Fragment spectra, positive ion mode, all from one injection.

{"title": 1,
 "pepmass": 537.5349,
 "data": {"282.2790": [1.000, "C18H36NO+"], "283.2827": 0.202, "299.3058": [0.196, "C18H39N2O+"], "281.2961": [0.152, "C18H37N2+"], "408.7850": 0.107, "318.7889": 0.083, "363.7909": 0.079, "381.8004": 0.075, "336.8037": 0.051, "300.3098": 0.045}}
Interpretation: [M+H]+ of C34H68N2O2; a weak lead is N-[2-(hexadecanoylamino)ethyl]hexadecanamide, CCCCCCCCCCCCCCCC(=O)NCCNC(=O)CCCCCCCCCCCCCCC or something close to it. Likely class: Fatty Acyls. Estimated probability 0.65. RT 542 s.
Candidates for C34H68N2O2 [M+H]+, with the chance of each: N-[2-(hexadecanoylamino)ethyl]hexadecanamide, CCCCCCCCCCCCCCCC(=O)NCCNC(=O)CCCCCCCCCCCCCCC 0.65 | something else 0.35

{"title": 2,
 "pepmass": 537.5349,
 "data": {"282.2796": [1.000, "C18H36NO+"], "283.2852": 0.218, "299.3048": 0.189, "281.2958": [0.155, "C18H37N2+"], "300.3083": 0.083, "318.7935": 0.065, "284.2855": 0.060, "537.5316": [0.043, "C34H69N2O2+ (precursor)"], "142.9386": 0.042, "408.7938": 0.034}}
Interpretation: [M+H]+ of C34H68N2O2; a weak lead is N-[2-(hexadecanoylamino)ethyl]hexadecanamide, CCCCCCCCCCCCCCCC(=O)NCCNC(=O)CCCCCCCCCCCCCCC or something close to it. Likely class: Fatty Acyls. Estimated probability 0.67. RT 504 s.
Candidates for C34H68N2O2 [M+H]+, with the chance of each: N-[2-(hexadecanoylamino)ethyl]hexadecanamide, CCCCCCCCCCCCCCCC(=O)NCCNC(=O)CCCCCCCCCCCCCCC 0.67 | something else 0.33

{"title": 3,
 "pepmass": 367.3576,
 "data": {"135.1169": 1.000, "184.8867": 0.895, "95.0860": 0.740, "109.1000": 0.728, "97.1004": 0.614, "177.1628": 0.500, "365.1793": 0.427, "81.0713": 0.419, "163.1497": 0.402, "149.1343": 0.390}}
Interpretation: A weak lead: FA 24:1, C24H46O2, [M+H]+. RT 456 s.

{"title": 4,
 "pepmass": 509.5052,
 "data": {"254.2486": [1.000, "C16H32NO+"], "282.2798": [0.882, "C18H36NO+"], "255.2507": 0.215, "283.2840": 0.215, "271.2759": 0.161, "253.2637": [0.153, "C16H33N2+"], "281.2950": [0.140, "C18H37N2+"], "299.3069": [0.122, "C18H39N2O+"], "310.3111": [0.080, "C20H40NO+"], "226.2158": [0.076, "C14H28NO+"]}}
Interpretation: [M+H]+ of C32H64N2O2; a weak lead is N-[2-(tetradecanoylamino)ethyl]hexadecanamide, CCCCCCCCCCCCCCCC(=O)NCCNC(=O)CCCCCCCCCCCCC or something close to it. Likely class: Fatty Acyls. Estimated probability 0.50. RT 565 s.
Candidates for C32H64N2O2 [M+H]+, with the chance of each: N-[2-(tetradecanoylamino)ethyl]hexadecanamide, CCCCCCCCCCCCCCCC(=O)NCCNC(=O)CCCCCCCCCCCCC 0.50 | something else 0.50

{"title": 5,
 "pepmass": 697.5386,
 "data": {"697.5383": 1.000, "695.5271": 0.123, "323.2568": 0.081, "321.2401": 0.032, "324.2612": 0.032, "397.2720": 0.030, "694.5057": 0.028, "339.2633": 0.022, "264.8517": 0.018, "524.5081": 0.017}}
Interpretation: Best ion formula, uncertain: C44H73O6+. A better scan would help confirm this. RT 513 s.

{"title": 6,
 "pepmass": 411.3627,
 "data": {"203.1795": [1.000, "C15H23+"], "133.1015": [0.983, "C10H13+"], "161.1326": [0.936, "C12H17+"], "175.1486": [0.903, "C13H19+"], "189.1644": [0.895, "C14H21+"], "109.1013": [0.861, "C8H13+"], "147.1174": [0.800, "C11H15+"], "191.1799": [0.786, "C14H23+"], "121.1021": [0.746, "C9H13+"], "95.0857": [0.704, "C7H11+"]}}
Interpretation: Likely formula C29H46O ([M+H]+, ion C29H47O+). Likely class: Prenol lipids. Estimated probability 0.83. RT 393 s.
Candidates for C29H46O [M+H]+, with the chance of each: CC1(C)CCC2CCC3(C)C(=CCC4C5(C)CCC(=O)C(C)(C)C5CCC43C)C2C1 0.29 | CC1CCC2(C)CCC3(C)C(=CCC4C5(C)CCC(=O)C(C)C5CCC43C)C2C1C 0.03 | something else 0.68

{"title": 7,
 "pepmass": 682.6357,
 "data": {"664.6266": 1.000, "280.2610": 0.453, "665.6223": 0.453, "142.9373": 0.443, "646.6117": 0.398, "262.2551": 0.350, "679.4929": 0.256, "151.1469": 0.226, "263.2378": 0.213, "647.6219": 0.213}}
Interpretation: Composition C42H84NO5+; not identified further. A better scan would help confirm this. RT 511 s.

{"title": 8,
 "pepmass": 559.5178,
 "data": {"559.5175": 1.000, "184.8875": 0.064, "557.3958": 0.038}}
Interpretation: Composition C34H68N2NaO2+; not identified further. Another ion of the same compound would help confirm this. RT 466 s.

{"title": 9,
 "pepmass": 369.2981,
 "data": {"369.2978": [1.000, "C20H42NaO4+ (precursor)"], "147.1166": [0.079, "C11H15+"], "161.1324": [0.057, "C12H17+"], "105.0710": 0.036, "135.1163": [0.032, "C10H15+"], "175.1486": [0.027, "C13H19+"], "109.1009": [0.017, "C8H13+"], "281.1774": 0.017, "95.0862": [0.016, "C7H11+"], "93.0699": [0.015, "C7H9+"]}}
Interpretation: Best ion formula, uncertain: C20H42NaO4+. A better scan would help confirm this. Estimated probability 0.86. RT 388 s.
Candidates for C20H42O4 [M+Na]+, with the chance of each: 1-O-(2R-methoxy-hexadecyl)-glycerol, CCCCCCCCCCCCCCC(COCC(O)CO)OC 0.18 | icosane-1,2,3,4-tetrol, CCCCCCCCCCCCCCCCC(O)C(O)C(O)CO 0.07 | 3-(1-methoxyhexadecoxy)propane-1,2-diol, CCCCCCCCCCCCCCCC(OC)OCC(O)CO 0.05 | 1,8-dihexoxyoctane-1,8-diol, CCCCCCOC(O)CCCCCCC(O)OCCCCCC 0.05 | something else 0.65

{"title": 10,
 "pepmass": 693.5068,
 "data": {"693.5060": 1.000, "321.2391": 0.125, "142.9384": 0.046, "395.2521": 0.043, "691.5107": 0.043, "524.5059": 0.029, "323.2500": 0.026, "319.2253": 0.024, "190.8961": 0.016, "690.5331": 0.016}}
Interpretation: Composition C42H70NaO6+; not identified further. Another ion of the same compound would help confirm this. RT 502 s.

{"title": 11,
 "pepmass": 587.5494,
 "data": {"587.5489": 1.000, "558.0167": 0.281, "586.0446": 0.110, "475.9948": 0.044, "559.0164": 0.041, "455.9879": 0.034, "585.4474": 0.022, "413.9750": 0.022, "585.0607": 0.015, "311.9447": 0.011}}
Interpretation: Composition C36H72N2NaO2+; not identified further. Another ion of the same compound would help confirm this. RT 584 s.

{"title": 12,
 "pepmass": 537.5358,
 "data": {"282.2801": [1.000, "C18H36NO+"], "283.2811": 0.259, "281.2957": [0.204, "C18H37N2+"], "299.3057": [0.188, "C18H39N2O+"], "318.7956": 0.148, "453.7866": 0.101, "363.7887": 0.070, "285.0147": 0.062, "284.2892": 0.059, "105.0706": [0.046, "C8H9+"]}}
Interpretation: [M+H]+ of C34H68N2O2; a weak lead is N-[2-(hexadecanoylamino)ethyl]hexadecanamide, CCCCCCCCCCCCCCCC(=O)NCCNC(=O)CCCCCCCCCCCCCCC or something close to it. Likely class: Fatty Acyls. Estimated probability 0.63. RT 540 s.
Candidates for C34H68N2O2 [M+H]+, with the chance of each: N-[2-(hexadecanoylamino)ethyl]hexadecanamide, CCCCCCCCCCCCCCCC(=O)NCCNC(=O)CCCCCCCCCCCCCCC 0.63 | something else 0.37

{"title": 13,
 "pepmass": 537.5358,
 "data": {"282.2796": [1.000, "C18H36NO+"], "299.3040": 0.234, "281.2936": 0.167, "283.2838": 0.148, "408.7892": 0.088, "363.7921": 0.071, "336.8027": 0.070, "381.8012": 0.038, "453.7773": 0.038, "537.5279": 0.038}}
Interpretation: [M+H]+ of C34H68N2O2; a weak lead is N-[2-(hexadecanoylamino)ethyl]hexadecanamide, CCCCCCCCCCCCCCCC(=O)NCCNC(=O)CCCCCCCCCCCCCCC or something close to it. Likely class: Fatty Acyls. Estimated probability 0.64. RT 537 s.
Candidates for C34H68N2O2 [M+H]+, with the chance of each: N-[2-(hexadecanoylamino)ethyl]hexadecanamide, CCCCCCCCCCCCCCCC(=O)NCCNC(=O)CCCCCCCCCCCCCCC 0.64 | something else 0.36

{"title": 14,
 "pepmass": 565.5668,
 "data": {"282.2806": 1.000, "310.3108": [0.838, "C20H40NO+"], "311.3136": 0.245, "283.2831": 0.243, "299.3053": [0.217, "C18H39N2O+"], "327.3383": [0.206, "C20H43N2O+"], "281.2953": [0.166, "C18H37N2+"], "309.3264": [0.160, "C20H41N2+"], "328.3377": 0.077, "565.5727": [0.073, "C36H73N2O2+ (precursor)"]}}
Interpretation: Composition C36H73N2O2+; not identified further. Likely class: Fatty Acyls. Estimated probability 1.00. RT 579 s.

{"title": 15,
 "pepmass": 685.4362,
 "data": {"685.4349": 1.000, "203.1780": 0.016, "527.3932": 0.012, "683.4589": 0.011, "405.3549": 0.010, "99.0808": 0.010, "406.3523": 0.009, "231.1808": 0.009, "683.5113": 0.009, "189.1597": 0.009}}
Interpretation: Composition C42H63NaO4P+; not identified further. Another ion of the same compound would help confirm this. RT 458 s.

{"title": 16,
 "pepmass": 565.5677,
 "data": {"282.2803": [1.000, "C18H36NO+"], "310.3116": [0.940, "C20H40NO+"], "311.3148": 0.239, "283.2842": 0.233, "299.3055": [0.226, "C18H39N2O+"], "309.3264": [0.195, "C20H41N2+"], "281.2962": [0.162, "C18H37N2+"], "327.3383": [0.161, "C20H43N2O+"], "565.5677": [0.072, "C36H73N2O2+ (precursor)"], "328.3414": 0.061}}
Interpretation: [M+H]+ of C36H72N2O2; probably N-[2-(hexadecanoylamino)ethyl]octadecanamide, CCCCCCCCCCCCCCCCCC(=O)NCCNC(=O)CCCCCCCCCCCCCCC or a near isomer. Likely class: Fatty Acyls. Estimated probability 0.73. RT 581 s.
Candidates for C36H72N2O2 [M+H]+, with the chance of each: N-[2-(hexadecanoylamino)ethyl]octadecanamide, CCCCCCCCCCCCCCCCCC(=O)NCCNC(=O)CCCCCCCCCCCCCCC 0.73 | something else 0.27

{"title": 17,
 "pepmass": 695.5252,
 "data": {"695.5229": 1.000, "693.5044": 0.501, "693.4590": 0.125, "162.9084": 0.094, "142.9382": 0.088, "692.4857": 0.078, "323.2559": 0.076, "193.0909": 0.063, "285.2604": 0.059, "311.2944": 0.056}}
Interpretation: Best ion formula, uncertain: C42H72NaO6+. A better scan would help confirm this. RT 499 s.

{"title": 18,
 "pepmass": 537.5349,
 "data": {"282.2791": [1.000, "C18H36NO+"], "283.2833": 0.238, "299.3070": [0.210, "C18H39N2O+"], "281.2956": [0.119, "C18H37N2+"], "408.7851": 0.099, "318.7940": 0.098, "363.7851": 0.091, "336.8044": 0.063, "453.7902": 0.062, "300.3075": 0.045}}
Interpretation: [M+H]+ of C34H68N2O2; a weak lead is N-[2-(hexadecanoylamino)ethyl]hexadecanamide, CCCCCCCCCCCCCCCC(=O)NCCNC(=O)CCCCCCCCCCCCCCC or something close to it. Likely class: Fatty Acyls. Estimated probability 0.63. RT 588 s.
Candidates for C34H68N2O2 [M+H]+, with the chance of each: N-[2-(hexadecanoylamino)ethyl]hexadecanamide, CCCCCCCCCCCCCCCC(=O)NCCNC(=O)CCCCCCCCCCCCCCC 0.63 | something else 0.37

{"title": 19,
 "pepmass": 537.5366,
 "data": {"282.2791": [1.000, "C18H36NO+"], "281.2953": [0.210, "C18H37N2+"], "283.2828": 0.201, "299.3058": [0.156, "C18H39N2O+"], "408.7881": 0.089, "318.7927": 0.084, "363.7928": 0.083, "145.1003": 0.062, "363.1726": 0.058, "197.1310": 0.056}}
Interpretation: Best ion formula, uncertain: C34H69N2O2+. Estimated probability 0.54. RT 551 s.
Candidates for C34H68N2O2 [M+H]+, with the chance of each: N-[2-(hexadecanoylamino)ethyl]hexadecanamide, CCCCCCCCCCCCCCCC(=O)NCCNC(=O)CCCCCCCCCCCCCCC 0.23 | 2-hexyl-N-[2-(2-hexyldecanoylamino)ethyl]decanamide, CCCCCCCCC(CCCCCC)C(=O)NCCNC(=O)C(CCCCCC)CCCCCCCC 0.03 | something else 0.74

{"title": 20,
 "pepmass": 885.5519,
 "data": {"607.2539": [1.000, "C35H35N4O6+"], "547.2358": 0.887, "885.5503": [0.538, "C55H73N4O6+ (precursor)"], "608.2577": 0.413, "548.2374": 0.356, "606.2479": [0.226, "C35H34N4O6+•"], "609.2537": 0.136, "579.2652": 0.130, "857.5561": [0.075, "C54H73N4O5+ (loss of CO)"], "284.8089": 0.065}}
Interpretation: Likely formula C55H72N4O6 ([M+H]+, ion C55H73N4O6+). Likely class: Tetrapyrroles and derivatives. Estimated probability 0.90. RT 529 s.
Candidates for C55H72N4O6 [M+H]+, with the chance of each: C=CC1=C(C)C2=NC1=CC1=NC(=C(CC)C1=CO)C=c1[nH]c3c(c1C)C(=O)C(C(=O)OC)C=3C1=NC(=C2)C(C)C1CCC(=O)OCC=C(C)CCCC(C)CCCC(C)CCCC(C)C 0.30 | C=CC1=C(C)C2=NC1=CC1=NC(=CC3=NC4=C(C5=NC(=C2)C(C)C5CCC(=O)OCC=C(C)CCCC(C)CCCC(C)CCCC(C)C)C(O)(C(=O)OC)C(=O)C4=C3C)C(CC)=C1C 0.07 | C=CC1=C2C=C3N=C(C=c4[nH]c5c(c4C)C(=O)C(C(=O)OC)C=5C4=NC(=CC(=N2)C1=CO)C(C)C4CCC(=O)OCC=C(C)CCCC(C)CCCC(C)CCCC(C)C)C(CC)=C3C 0.04 | something else 0.59

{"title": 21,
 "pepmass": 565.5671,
 "data": {"310.3111": [1.000, "C20H40NO+"], "282.2797": [0.990, "C18H36NO+"], "283.2830": 0.229, "311.3144": 0.226, "299.3059": [0.223, "C18H39N2O+"], "327.3376": [0.210, "C20H43N2O+"], "309.3269": [0.177, "C20H41N2+"], "281.2954": [0.165, "C18H37N2+"], "565.5684": [0.068, "C36H73N2O2+ (precursor)"], "328.3387": 0.048}}
Interpretation: [M+H]+ of C36H72N2O2; probably N-[2-(hexadecanoylamino)ethyl]octadecanamide, CCCCCCCCCCCCCCCCCC(=O)NCCNC(=O)CCCCCCCCCCCCCCC or a near isomer. Likely class: Fatty Acyls. Estimated probability 0.73. RT 583 s.
Candidates for C36H72N2O2 [M+H]+, with the chance of each: N-[2-(hexadecanoylamino)ethyl]octadecanamide, CCCCCCCCCCCCCCCCCC(=O)NCCNC(=O)CCCCCCCCCCCCCCC 0.73 | something else 0.27

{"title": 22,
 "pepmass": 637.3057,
 "data": {"581.2422": [1.000, "C29H43O8P2+ (loss of C4H8)"], "525.1819": [0.391, "C25H35O8P2+"], "637.3054": [0.318, "C33H51O8P2+ (precursor)"], "393.0869": [0.315, "C15H23O8P2+"], "582.2469": 0.302, "337.0238": [0.244, "C11H15O8P2+"], "526.1837": 0.097, "147.1167": [0.068, "C11H15+"], "469.1183": [0.065, "C21H27O8P2+"], "583.2489": 0.055}}
Interpretation: Best ion formula, uncertain: C33H51O8P2+. Estimated probability 0.58. RT 406 s.
Candidates for C33H50O8P2 [M+H]+, with the chance of each: CC(C)(C)c1ccc(OP2(=O)OCC3(CO2)COP(=O)(Oc2ccc(C(C)(C)C)cc2C(C)(C)C)OC3)c(C(C)(C)C)c1 0.47 | something else 0.53

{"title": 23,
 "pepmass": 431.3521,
 "data": {"167.0701": [1.000, "C9H11O3+"], "151.0765": 0.430, "165.0542": [0.208, "C9H9O3+"], "431.3545": [0.159, "C28H47O3+ (precursor)"], "207.1003": 0.157, "193.0853": [0.128, "C11H13O3+"], "165.0912": [0.112, "C10H13O2+"], "189.0923": 0.110, "179.0711": [0.105, "C10H11O3+"], "137.0603": [0.100, "C8H9O2+"]}}
Interpretation: Likely formula C28H46O3 ([M+H]+, ion C28H47O3+). A better scan would help confirm this. Estimated probability 0.71. RT 531 s.
Candidates for C28H46O3 [M+H]+, with the chance of each: CC(=CCC1=C(O)C(C)=C(C)C(=O)C1=O)CCCC(C)CCCC(C)CCCC(C)C 0.23 | CC1=C(C)C2=C(CCC(C)(CCCC(C)CCCC(C)CCCC(C)C)O2)C(=O)C1=O 0.17 | 2-hexadecyl-2,7,8-trimethyl-3,4-dihydrochromene-5,6-dione, CCCCCCCCCCCCCCCCC1(C)CCC2=C(O1)C(C)=C(C)C(=O)C2=O 0.03 | something else 0.57

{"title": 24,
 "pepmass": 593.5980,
 "data": {"310.3110": [1.000, "C20H40NO+"], "327.3347": 0.215, "309.3239": 0.187, "142.9373": 0.123, "593.6008": [0.121, "C38H77N2O2+ (precursor)"], "311.3112": 0.098, "513.2977": 0.089, "164.9173": 0.050, "284.8116": 0.047, "591.5162": 0.043}}
Interpretation: Best ion formula, uncertain: C38H77N2O2+. This spectrum alone may not be enough to confirm it. Estimated probability 0.82. RT 600 s.
Candidates for C38H76N2O2 [M+H]+, with the chance of each: CCCCCCCCCCCCCCCCCC(=O)NCCNC(=O)CCCCCCCCCCCCCCCCC 0.52 | N-(2-aminoethyl)-N-octadecanoyloctadecanamide, CCCCCCCCCCCCCCCCCC(=O)N(CCN)C(=O)CCCCCCCCCCCCCCCCC 0.03 | something else 0.45

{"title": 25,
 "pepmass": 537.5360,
 "data": {"282.2798": [1.000, "C18H36NO+"], "283.2830": 0.235, "299.3056": [0.190, "C18H39N2O+"], "281.2959": [0.161, "C18H37N2+"], "300.3084": 0.038, "537.5374": [0.028, "C34H69N2O2+ (precursor)"]}}
Interpretation: [M+H]+ of C34H68N2O2; a weak lead is N-[2-(hexadecanoylamino)ethyl]hexadecanamide, CCCCCCCCCCCCCCCC(=O)NCCNC(=O)CCCCCCCCCCCCCCC or something close to it. Likely class: Fatty Acyls. Estimated probability 0.68. RT 471 s.
Candidates for C34H68N2O2 [M+H]+, with the chance of each: N-[2-(hexadecanoylamino)ethyl]hexadecanamide, CCCCCCCCCCCCCCCC(=O)NCCNC(=O)CCCCCCCCCCCCCCC 0.68 | something else 0.32

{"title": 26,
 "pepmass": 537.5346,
 "data": {"282.2798": [1.000, "C18H36NO+"], "299.3059": [0.236, "C18H39N2O+"], "283.2835": 0.225, "281.2979": 0.138, "300.3057": 0.046, "535.2733": 0.045, "535.4543": 0.038, "535.3990": 0.035, "457.3579": 0.034, "184.8907": 0.033}}
Interpretation: [M+H]+ of C34H68N2O2; a weak lead is N-[2-(hexadecanoylamino)ethyl]hexadecanamide, CCCCCCCCCCCCCCCC(=O)NCCNC(=O)CCCCCCCCCCCCCCC or something close to it. A better scan would help confirm this. Estimated probability 0.51. RT 507 s.
Candidates for C34H68N2O2 [M+H]+, with the chance of each: N-[2-(hexadecanoylamino)ethyl]hexadecanamide, CCCCCCCCCCCCCCCC(=O)NCCNC(=O)CCCCCCCCCCCCCCC 0.51 | something else 0.49
